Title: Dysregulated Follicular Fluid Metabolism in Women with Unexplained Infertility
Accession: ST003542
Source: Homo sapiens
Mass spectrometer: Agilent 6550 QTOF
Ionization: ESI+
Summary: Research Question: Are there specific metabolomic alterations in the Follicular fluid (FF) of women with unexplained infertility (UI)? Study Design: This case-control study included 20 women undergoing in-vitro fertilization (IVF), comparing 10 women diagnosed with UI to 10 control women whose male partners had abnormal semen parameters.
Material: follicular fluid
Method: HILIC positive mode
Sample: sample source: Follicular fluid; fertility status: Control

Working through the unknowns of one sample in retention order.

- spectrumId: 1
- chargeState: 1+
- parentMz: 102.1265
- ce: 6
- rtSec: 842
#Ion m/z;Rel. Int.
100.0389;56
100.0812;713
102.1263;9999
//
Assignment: Best ion formula, uncertain: C6H16N+. Possibly formed in the source.

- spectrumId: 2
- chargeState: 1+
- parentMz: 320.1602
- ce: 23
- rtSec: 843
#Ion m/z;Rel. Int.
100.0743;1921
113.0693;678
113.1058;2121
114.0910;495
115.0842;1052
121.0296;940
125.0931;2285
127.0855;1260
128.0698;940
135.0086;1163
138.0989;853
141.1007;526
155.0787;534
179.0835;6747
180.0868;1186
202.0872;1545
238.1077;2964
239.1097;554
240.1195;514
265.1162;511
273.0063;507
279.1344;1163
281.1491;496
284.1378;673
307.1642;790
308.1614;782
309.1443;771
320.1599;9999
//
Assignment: Small ions: 128.0698 C6H10NO2+, 114.0910 C6H12NO+, 113.1058 C6H13N2+, 113.0693 C5H9N2O+.

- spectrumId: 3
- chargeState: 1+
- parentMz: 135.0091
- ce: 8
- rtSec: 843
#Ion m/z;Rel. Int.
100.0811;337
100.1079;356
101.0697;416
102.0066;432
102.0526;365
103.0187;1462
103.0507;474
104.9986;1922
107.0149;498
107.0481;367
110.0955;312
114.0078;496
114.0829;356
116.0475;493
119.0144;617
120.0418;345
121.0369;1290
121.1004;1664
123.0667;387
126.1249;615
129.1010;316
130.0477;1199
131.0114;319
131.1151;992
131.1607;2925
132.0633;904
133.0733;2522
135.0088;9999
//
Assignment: Losses from the precursor: CO to 107.0149, CH2O to 104.9986.

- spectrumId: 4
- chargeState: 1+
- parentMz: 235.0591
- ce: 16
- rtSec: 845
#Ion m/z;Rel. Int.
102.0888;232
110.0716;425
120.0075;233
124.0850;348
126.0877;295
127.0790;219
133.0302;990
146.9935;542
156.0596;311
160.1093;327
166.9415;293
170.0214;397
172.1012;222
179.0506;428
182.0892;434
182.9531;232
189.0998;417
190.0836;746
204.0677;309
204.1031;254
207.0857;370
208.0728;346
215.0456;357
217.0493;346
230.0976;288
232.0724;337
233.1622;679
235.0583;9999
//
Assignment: Losses from the precursor: H2O to 217.0493. Small ions: 124.0850 C6H10N3+.

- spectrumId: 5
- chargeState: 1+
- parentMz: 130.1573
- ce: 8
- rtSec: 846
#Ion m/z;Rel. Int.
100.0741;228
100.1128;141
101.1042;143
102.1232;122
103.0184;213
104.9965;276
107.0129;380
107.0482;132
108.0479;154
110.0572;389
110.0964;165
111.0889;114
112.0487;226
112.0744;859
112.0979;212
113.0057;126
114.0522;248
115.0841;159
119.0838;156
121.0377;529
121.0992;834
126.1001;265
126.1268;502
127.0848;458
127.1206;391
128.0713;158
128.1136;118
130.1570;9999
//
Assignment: Unknown.

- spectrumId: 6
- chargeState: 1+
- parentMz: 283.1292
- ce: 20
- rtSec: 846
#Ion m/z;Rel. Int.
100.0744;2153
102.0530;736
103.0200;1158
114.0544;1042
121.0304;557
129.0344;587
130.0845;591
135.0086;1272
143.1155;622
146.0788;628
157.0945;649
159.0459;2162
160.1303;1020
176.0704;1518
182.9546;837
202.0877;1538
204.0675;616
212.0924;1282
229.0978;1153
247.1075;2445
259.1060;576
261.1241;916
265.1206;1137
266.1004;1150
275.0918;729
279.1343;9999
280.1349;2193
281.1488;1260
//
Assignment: Reads as metal adduct ion. Confidence 0.54.

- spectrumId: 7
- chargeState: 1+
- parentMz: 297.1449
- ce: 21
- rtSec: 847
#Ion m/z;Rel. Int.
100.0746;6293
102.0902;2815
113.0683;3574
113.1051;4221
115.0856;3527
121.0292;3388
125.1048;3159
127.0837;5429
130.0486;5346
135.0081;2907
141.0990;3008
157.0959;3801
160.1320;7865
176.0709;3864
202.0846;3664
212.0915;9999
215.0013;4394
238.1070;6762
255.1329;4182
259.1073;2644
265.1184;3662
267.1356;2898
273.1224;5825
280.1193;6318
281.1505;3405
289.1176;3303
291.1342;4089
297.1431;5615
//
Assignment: Losses from the precursor: NH3 to 280.1193, CH4O to 265.1184. Small ions: 130.0486 C5H8NO3+, 115.0856 C5H11N2O+.

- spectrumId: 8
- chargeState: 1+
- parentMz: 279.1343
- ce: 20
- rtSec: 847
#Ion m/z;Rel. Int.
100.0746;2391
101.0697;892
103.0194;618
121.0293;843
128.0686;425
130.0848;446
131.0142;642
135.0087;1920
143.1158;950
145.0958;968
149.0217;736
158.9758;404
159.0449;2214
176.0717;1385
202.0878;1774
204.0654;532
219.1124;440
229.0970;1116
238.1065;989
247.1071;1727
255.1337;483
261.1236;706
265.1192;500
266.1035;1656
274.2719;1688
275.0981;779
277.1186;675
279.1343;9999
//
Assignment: Losses from the precursor: H2O to 261.1236, CH4O to 247.1071, C2H4O2 to 219.1124. Small ions: 145.0958 C6H13N2O2+, 101.0697 C4H9N2O+.

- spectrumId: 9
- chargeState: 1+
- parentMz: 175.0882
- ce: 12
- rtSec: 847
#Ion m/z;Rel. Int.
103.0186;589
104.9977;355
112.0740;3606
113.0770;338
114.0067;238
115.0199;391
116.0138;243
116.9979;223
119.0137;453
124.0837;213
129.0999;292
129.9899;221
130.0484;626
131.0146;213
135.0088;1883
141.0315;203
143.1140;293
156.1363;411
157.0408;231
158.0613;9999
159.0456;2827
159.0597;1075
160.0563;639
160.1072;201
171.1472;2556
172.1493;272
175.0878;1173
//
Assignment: Ranked ion formulas (unconfirmed): C7H15N2OS+ (29% of fragment height). Losses from the precursor: NH3 to 158.0613.

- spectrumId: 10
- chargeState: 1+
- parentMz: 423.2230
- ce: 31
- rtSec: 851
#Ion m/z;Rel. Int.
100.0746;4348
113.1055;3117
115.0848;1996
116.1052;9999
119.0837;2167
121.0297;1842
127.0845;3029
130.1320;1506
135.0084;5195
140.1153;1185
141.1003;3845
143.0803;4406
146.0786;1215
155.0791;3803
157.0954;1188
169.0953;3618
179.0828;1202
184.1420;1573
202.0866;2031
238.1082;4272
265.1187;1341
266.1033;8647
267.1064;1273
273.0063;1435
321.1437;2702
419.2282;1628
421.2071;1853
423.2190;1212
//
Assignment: Small ions: 143.0803 C6H11N2O2+, 130.1320 C6H16N3+, 119.0837 C9H11+, 115.0848 C5H11N2O+, 113.1055 C6H13N2+.

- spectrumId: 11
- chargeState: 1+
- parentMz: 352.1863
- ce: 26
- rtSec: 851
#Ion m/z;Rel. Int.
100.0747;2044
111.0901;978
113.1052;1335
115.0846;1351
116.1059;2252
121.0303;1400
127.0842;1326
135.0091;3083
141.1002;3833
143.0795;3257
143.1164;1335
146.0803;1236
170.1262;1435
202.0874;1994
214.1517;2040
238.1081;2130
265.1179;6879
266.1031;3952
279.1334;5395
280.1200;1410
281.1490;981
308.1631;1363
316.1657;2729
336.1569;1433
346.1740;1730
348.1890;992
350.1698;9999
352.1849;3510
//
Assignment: Losses from the precursor: 2 H2O to 316.1657. Small ions: 146.0803 C6H12NO3+, 143.0795 C6H11N2O2+, 111.0901 C6H11N2+.

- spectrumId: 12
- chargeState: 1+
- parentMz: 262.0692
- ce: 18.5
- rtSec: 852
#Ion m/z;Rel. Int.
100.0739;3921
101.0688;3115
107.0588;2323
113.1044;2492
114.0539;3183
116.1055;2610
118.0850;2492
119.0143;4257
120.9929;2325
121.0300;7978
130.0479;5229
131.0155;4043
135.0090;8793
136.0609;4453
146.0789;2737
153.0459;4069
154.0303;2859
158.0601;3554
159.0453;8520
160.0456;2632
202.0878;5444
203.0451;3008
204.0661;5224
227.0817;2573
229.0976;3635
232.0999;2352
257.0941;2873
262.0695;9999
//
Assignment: Small ions: 130.0479 C5H8NO3+, 118.0850 C5H12NO2+, 114.0539 C5H8NO2+, 107.0588 C6H7N2+.

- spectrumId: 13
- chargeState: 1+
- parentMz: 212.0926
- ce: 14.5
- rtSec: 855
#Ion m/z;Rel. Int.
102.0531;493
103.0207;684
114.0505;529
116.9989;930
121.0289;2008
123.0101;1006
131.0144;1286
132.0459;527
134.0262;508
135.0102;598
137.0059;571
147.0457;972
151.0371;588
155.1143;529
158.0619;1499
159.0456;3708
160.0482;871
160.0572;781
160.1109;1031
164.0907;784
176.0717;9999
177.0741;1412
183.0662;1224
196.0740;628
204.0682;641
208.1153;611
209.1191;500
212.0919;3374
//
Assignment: Ranked ion formulas (unconfirmed): C7H18NO4S+ (66% of fragment height). Losses from the precursor: 2 H2O to 176.0717, 3 H2O to 158.0619, C3H9NO2 to 121.0289.

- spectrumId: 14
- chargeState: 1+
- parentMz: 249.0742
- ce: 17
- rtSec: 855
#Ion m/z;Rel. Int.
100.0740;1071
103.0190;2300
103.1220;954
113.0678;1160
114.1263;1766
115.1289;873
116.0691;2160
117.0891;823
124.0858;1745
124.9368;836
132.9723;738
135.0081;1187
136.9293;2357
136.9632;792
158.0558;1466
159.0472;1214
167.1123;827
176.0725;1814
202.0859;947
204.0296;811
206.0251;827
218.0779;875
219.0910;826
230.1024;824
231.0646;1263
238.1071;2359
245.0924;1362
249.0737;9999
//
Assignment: Losses from the precursor: H2O to 231.0646. Small ions: 116.0691 C5H10NO2+.

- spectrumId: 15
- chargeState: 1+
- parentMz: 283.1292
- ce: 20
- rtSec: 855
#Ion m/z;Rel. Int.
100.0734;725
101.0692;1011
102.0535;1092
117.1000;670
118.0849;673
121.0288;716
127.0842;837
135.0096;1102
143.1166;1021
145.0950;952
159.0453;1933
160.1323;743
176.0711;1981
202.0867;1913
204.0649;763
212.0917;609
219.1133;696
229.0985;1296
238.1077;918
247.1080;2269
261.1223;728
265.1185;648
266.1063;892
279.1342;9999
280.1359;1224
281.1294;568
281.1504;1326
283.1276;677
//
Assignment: Reads as metal adduct ion. Confidence 0.54.

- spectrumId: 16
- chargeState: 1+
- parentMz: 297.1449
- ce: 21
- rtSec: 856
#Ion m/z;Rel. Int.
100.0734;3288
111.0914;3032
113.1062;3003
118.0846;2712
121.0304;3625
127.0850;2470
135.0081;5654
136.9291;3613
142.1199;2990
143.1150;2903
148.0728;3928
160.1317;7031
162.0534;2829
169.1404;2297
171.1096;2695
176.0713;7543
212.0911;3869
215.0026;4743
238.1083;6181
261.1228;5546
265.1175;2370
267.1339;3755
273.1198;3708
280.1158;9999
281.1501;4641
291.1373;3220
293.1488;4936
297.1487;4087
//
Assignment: Losses from the precursor: CH2O to 267.1339, CH4O to 265.1175, 2 H2O to 261.1228. Small ions: 118.0846 C5H12NO2+, 113.1062 C6H13N2+, 111.0914 C6H11N2+.

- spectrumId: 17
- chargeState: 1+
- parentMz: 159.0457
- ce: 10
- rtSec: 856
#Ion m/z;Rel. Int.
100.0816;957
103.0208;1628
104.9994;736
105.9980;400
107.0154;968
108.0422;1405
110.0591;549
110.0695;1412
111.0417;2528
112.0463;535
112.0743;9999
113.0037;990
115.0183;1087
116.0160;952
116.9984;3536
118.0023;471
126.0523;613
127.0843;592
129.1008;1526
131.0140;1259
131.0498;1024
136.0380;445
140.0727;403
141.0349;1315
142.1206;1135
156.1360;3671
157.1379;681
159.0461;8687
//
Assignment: Losses from the precursor: H2O to 141.0349, C2H4 to 131.0140, C3H6 to 116.9984, CH4S to 111.0417. Small ions: 110.0695 C5H8N3+.

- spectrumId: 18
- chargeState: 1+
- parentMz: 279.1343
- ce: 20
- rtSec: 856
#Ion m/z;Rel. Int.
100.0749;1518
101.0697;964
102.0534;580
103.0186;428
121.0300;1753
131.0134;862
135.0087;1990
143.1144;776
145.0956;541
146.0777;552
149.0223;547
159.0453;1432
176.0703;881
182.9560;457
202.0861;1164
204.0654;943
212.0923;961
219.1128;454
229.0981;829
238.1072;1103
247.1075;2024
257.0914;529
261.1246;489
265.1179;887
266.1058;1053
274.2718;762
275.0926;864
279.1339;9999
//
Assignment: Losses from the precursor: H2O to 261.1246, CH4O to 247.1075, C2H4O2 to 219.1128. Small ions: 145.0956 C6H13N2O2+, 102.0534 C4H8NO2+, 101.0697 C4H9N2O+.

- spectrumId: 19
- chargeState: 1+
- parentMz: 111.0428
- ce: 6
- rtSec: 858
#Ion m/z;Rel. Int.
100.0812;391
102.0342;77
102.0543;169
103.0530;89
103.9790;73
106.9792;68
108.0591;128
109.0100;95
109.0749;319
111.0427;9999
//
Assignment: No confident match or formula.
